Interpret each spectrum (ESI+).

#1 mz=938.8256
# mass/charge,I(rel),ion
287.236,7,C20H31O+
313.246,6,
577.503,5,
591.532,119,C38H71O4+
593.537,9,
593.563,12,C42H73O+
605.540,10,
614.631,5,
617.548,57,C40H73O4+
619.569,11,
623.514,6,
625.519,14,C41H69O4+
634.651,19,C42H84NO2+
637.519,9,C42H69O4+
639.525,26,C41H69NO4+•
641.550,10,C42H73O4+
643.570,5,
651.531,28,C43H71O4+
665.556,8,
856.745,125,C55H100O6+•
920.885,54,
921.790,46,C60H105O6+
938.819,1000,precursor
Call: Best ion formula, uncertain: C60H108NO6+. Confidence 0.79. Retention time: 632 s.

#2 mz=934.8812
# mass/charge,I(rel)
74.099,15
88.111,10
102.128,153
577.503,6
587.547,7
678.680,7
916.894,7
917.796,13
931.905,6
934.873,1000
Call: Fragments with one fitting formula: 102.128 C6H16N+, 88.111 C5H14N+. Retention time: 634 s.

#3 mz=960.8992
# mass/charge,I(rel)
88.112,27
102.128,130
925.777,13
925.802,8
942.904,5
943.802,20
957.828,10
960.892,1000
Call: Best ion formula, uncertain: C61H118NO6+. Confidence 0.83. Retention time: 637 s.

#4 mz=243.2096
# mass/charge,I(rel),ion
55.057,17,
67.054,25,C5H7+
77.035,14,
79.059,12,
81.070,42,C6H9+
83.086,11,C6H11+
91.052,25,
93.070,53,C7H9+
95.086,38,C7H11+
98.980,5,
105.071,64,
107.087,43,
109.102,44,C8H13+
115.056,9,
119.083,63,
121.102,37,C9H13+
131.090,16,
133.100,73,C10H13+
135.118,69,C10H15+
145.104,35,
147.117,116,C11H15+
149.133,42,C11H17+
159.112,12,
159.123,7,
161.130,126,
173.131,53,C13H17+
175.152,11,
185.132,15,C14H17+
187.142,14,
187.147,60,C14H19+
201.159,12,
201.170,6,
243.211,1000,precursor
Call: Ion formula C18H27+; adduct and structure open. Confidence 1.00. Retention time: 640 s.

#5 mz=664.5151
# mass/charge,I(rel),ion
135.121,52,
367.336,55,C27H43+
369.350,1000,C27H45+
440.219,98,
495.264,45,
496.271,118,
552.323,155,
552.351,62,
608.394,169,
629.521,71,
647.568,52,
Call: Best ion formula, uncertain: C39H70NO7+. Confidence 0.52. Retention time: 641 s.
Ranked candidates for C39H66O7 [M+NH4]+: cholesteryl 6-O-hexanoyl-galactoside, CCCCCC(=O)OCC1OC(OC2CCC3(C)C(=CCC4C3CCC3(C)C(C(C)CCCC(C)C)CCC43)C2)C(O)C(O)C1O, p=0.28; none of these, p=0.72

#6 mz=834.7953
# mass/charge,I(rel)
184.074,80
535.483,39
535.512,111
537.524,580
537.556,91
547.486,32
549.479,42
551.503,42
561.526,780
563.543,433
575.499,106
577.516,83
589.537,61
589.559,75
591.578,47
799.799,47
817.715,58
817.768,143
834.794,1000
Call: Mass differences fit NH3 to 817.768. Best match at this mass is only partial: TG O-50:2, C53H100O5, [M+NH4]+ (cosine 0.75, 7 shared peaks). Retention time: 645 s.

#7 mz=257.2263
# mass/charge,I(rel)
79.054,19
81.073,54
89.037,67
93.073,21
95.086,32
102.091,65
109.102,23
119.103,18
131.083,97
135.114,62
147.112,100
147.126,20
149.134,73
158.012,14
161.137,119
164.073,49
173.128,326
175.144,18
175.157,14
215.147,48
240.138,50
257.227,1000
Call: Ion formula C19H29+; adduct and structure open. A better scan would help confirm this. Retention time: 655 s.

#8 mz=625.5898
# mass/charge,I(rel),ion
81.071,47,C6H9+
88.111,37,
133.100,38,C10H13+
161.130,33,
179.178,35,
189.163,50,C14H21+
203.183,38,
243.203,31,
257.227,32,C19H29+
271.237,33,
369.351,525,C27H45+
625.594,1000,precursor
Call: [M+H]+ of C43H76O2; a weak lead is Cholesteryl palmitate, CCCCCCCCCCCCCCCC(=O)OC1CCC2(C)C(=CCC3C2CCC2(C)C(C(C)CCCC(C)C)CCC32)C1 or something close to it. Confidence 0.54. Retention time: 656 s.
Ranked candidates for C43H76O2 [M+H]+: Cholesteryl palmitate, CCCCCCCCCCCCCCCC(=O)OC1CCC2(C)C(=CCC3C2CCC2(C)C(C(C)CCCC(C)C)CCC32)C1, p=0.54; CCCCCCCCCCCCCCCC(=O)OC1CCC2(C)C(=CCC3C2CCC2(C)C(CCCCCCCC)CCC32)C1, p=0.04; CCCCCCCCCCCCCCCC(=O)OC1CCC2(C)C(=CCC3C4CC(C(C)CCCC(C)C)CC4C(C)CC32)C1, p=0.04; none of these, p=0.38

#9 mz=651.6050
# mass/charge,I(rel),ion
81.069,20,C6H9+
135.116,12,C10H15+
161.131,11,
189.167,11,
193.190,9,
229.196,11,C17H25+
233.220,12,
237.191,10,
243.210,8,C18H27+
257.224,15,
264.270,11,
273.255,13,
301.283,12,
349.303,20,
363.327,180,C24H43O2+
369.353,209,C27H45+
375.324,24,C25H43O2+
651.606,1000,precursor
Call: Tentatively the lipid CE 18:1 (C45H78O2, [M+H]+). Confidence 0.60. Retention time: 656 s.

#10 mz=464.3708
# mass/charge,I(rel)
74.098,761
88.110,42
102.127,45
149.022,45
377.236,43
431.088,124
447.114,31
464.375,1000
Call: Best ion formula, uncertain: C28H50NO4+. A better scan would help confirm this. Retention time: 661 s.

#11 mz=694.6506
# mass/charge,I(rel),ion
369.353,198,C27H45+
579.535,1000,C40H69NO+•
694.650,122,precursor
Call: Best ion formula, uncertain: C47H84NO2+. Confidence 0.78. Retention time: 661 s.

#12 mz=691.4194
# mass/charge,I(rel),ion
301.141,229,C16H22NaO4+
369.355,213,
370.355,285,
413.265,1000,C24H38NaO4+
691.417,262,precursor
Call: Best ion formula, uncertain: C40H60NaO8+. Confidence 0.68. Retention time: 664 s.

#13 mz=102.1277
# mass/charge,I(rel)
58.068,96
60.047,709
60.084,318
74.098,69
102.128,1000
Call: Best ion formula, uncertain: C6H16N+. Retention time: 670 s.

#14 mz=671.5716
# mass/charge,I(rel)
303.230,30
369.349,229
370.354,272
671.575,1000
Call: Tentatively the lipid CE 18:2 (C45H76O2, [M+Na]+). Confidence 0.54. Retention time: 671 s.

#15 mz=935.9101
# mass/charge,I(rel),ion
549.486,131,
550.494,186,
577.517,441,
578.524,669,
605.551,143,
606.553,314,
633.581,148,
634.586,320,
635.596,478,C41H79O4+
636.600,1000,
661.616,488,
662.617,973,
663.626,135,C43H83O4+
664.633,324,
676.634,45,
690.652,152,
Call: Best ion formula, uncertain: C59H119N2O5+. Another ion of the same compound would help confirm this. Confidence 0.75. Retention time: 676 s.

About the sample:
Method: reversed-phase LC-MS positive mode QTOF
Run type: pooled QC
Project: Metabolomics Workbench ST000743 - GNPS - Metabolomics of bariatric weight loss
